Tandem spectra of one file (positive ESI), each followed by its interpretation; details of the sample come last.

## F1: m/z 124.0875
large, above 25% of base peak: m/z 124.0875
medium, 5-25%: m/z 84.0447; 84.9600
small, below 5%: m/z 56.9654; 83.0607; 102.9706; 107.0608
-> Ion formula C6H10N3+; adduct and structure open. May be an in-source fragment. It comes off at 268 s.

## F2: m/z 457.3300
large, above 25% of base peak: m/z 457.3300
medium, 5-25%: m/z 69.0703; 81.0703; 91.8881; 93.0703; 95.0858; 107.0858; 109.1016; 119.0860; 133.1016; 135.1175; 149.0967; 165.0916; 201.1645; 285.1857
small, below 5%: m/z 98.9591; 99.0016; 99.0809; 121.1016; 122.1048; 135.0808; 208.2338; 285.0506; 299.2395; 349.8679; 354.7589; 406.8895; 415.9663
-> Ion formula probably C27H46NaO4+. This ion alone may not settle the call. It comes off at 270 s.
Fragment ions: 69.0703: C5H9+; 81.0703: C6H9+; 93.0703: C7H9+; 95.0858: C7H11+; 99.0809: C6H11O+; 107.0858: C8H11+; 109.1016: C8H13+; 119.0860: C9H11+; 121.1016: C9H13+; 133.1016: C10H13+; 135.0808: C9H11O+; 135.1175: C10H15+; 149.0967: C10H13O+; 165.0916: C10H13O2+; 201.1645: C15H21+; 457.3300: precursor

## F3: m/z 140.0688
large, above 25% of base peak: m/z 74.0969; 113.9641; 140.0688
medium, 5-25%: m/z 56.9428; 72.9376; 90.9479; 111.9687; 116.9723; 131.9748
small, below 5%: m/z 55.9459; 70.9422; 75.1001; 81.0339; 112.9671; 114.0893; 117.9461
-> Likely inorganic or metal-containing ion. A better scan would help confirm this. It comes off at 271 s.

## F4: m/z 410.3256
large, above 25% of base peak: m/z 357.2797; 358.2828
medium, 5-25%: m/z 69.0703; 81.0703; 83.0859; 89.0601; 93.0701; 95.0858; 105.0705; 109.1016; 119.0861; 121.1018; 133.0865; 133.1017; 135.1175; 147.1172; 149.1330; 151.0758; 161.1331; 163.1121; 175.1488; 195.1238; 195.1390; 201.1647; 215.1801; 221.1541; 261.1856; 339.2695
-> Low-mass fragments fit 163.1121 C11H15O+, 161.1331 C12H17+, 149.1330 C11H17+, 147.1172 C11H15+, 135.1175 C10H15+, 133.1017 C10H13+, 133.0865 C6H13O3+, 121.1018 C9H13+, 119.0861 C9H11+, 109.1016 C8H13+, 105.0705 C8H9+, 95.0858 C7H11+, 93.0701 C7H9+, 89.0601 C4H9O2+, 83.0859 C6H11+, 81.0703 C6H9+, 69.0703 C5H9+. It comes off at 275 s.

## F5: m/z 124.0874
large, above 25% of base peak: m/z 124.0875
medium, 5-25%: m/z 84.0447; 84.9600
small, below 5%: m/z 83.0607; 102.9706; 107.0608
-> Ion formula C6H10N3+; adduct and structure open. May be an in-source fragment. It comes off at 280 s.

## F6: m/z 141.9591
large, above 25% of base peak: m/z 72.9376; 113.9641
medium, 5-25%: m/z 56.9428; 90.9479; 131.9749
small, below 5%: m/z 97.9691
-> Likely inorganic or metal-containing ion. It comes off at 282 s.

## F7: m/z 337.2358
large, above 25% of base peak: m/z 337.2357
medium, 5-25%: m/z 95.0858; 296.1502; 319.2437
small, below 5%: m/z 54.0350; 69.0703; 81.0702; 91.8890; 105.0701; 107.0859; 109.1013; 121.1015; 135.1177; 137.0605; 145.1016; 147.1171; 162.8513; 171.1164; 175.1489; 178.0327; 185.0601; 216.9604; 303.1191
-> Ion C18H34NaO4+, likely [M+Na]+ of C18H34O4; structure open. This ion alone may not settle the call. It comes off at 283 s.
Fragment ions: 69.0703: C5H9+; 81.0702: C6H9+; 95.0858: C7H11+; 105.0701: C8H9+; 107.0859: C8H11+; 109.1013: C8H13+; 121.1015: C9H13+; 135.1177: C10H15+; 137.0605: C8H9O2+; 145.1016: C11H13+ (C7H21NaO4 lost); 147.1171: C11H15+ (C7H19NaO4 lost); 171.1164: C13H15+ (C5H19NaO4 lost); 175.1489: C13H19+ (C5H15NaO4 lost); 337.2357: precursor

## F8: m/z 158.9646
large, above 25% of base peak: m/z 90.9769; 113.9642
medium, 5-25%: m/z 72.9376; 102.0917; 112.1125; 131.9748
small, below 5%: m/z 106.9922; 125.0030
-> Likely inorganic or metal-containing ion. It comes off at 287 s.

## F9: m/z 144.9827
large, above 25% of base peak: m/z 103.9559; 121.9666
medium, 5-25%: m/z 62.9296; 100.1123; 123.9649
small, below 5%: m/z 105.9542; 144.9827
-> Likely inorganic or metal-containing ion. It comes off at 289 s.

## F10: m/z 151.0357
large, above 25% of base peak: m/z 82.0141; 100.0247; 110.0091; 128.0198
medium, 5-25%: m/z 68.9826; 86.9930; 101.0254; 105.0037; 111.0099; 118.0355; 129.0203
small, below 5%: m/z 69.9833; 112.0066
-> Likely magnesium adduct ion: MgC5H7N2O2+. It comes off at 289 s.

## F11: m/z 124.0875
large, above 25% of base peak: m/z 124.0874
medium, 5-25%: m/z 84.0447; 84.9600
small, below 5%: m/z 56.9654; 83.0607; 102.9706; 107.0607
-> Ion formula probably C6H10N3+. This spectrum alone may not be enough to confirm it. It comes off at 291 s.

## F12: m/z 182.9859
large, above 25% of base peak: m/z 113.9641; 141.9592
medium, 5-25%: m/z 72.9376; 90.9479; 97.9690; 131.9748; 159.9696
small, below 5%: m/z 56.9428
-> Likely inorganic or metal-containing ion. It comes off at 300 s.

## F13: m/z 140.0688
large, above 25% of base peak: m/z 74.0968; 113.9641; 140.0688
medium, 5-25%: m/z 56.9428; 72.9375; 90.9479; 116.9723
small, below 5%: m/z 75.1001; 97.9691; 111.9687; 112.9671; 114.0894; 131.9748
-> Likely inorganic or metal-containing ion. A better scan would help confirm this. It comes off at 300 s.

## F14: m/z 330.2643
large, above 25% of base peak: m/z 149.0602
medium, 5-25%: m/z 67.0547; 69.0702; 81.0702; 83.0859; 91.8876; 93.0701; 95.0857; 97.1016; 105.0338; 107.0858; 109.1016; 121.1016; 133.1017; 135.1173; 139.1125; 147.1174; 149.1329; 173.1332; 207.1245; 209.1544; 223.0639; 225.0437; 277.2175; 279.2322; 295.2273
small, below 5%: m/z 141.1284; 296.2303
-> Ion C18H36NO4+, likely [M+NH4]+ of C18H32O4; structure open. It comes off at 301 s.
Fragment ions: 67.0547: C5H7+; 69.0702: C5H9+; 81.0702: C6H9+; 83.0859: C6H11+; 93.0701: C7H9+; 95.0857: C7H11+; 97.1016: C7H13+; 105.0338: C7H5O+; 107.0858: C8H11+; 109.1016: C8H13+; 121.1016: C9H13+; 133.1017: C10H13+ (C8H23NO4 lost); 135.1173: C10H15+ (C8H21NO4 lost); 139.1125: C9H15O+ (C9H21NO3 lost); 141.1284: C9H17O+ (C9H19NO3 lost); 147.1174: C11H15+ (C7H21NO4 lost); 149.0602: C9H9O2+ (C9H27NO2 lost); 149.1329: C11H17+ (C7H19NO4 lost); 173.1332: C13H17+ (C5H19NO4 lost); 277.2175: C18H29O2+ (2 H2O + NH3 lost); 295.2273: C18H31O3+ (H2O + NH3 lost)

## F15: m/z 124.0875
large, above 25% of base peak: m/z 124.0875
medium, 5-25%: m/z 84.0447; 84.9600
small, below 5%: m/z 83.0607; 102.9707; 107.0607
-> Ion formula probably C6H10N3+. It comes off at 302 s.

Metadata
Species: Homo sapiens
Instrument: Q Exactive
Treatment: vegan diet
Extract: methanol-water (1:1)
Material: feces
Material form: aqueous
Method: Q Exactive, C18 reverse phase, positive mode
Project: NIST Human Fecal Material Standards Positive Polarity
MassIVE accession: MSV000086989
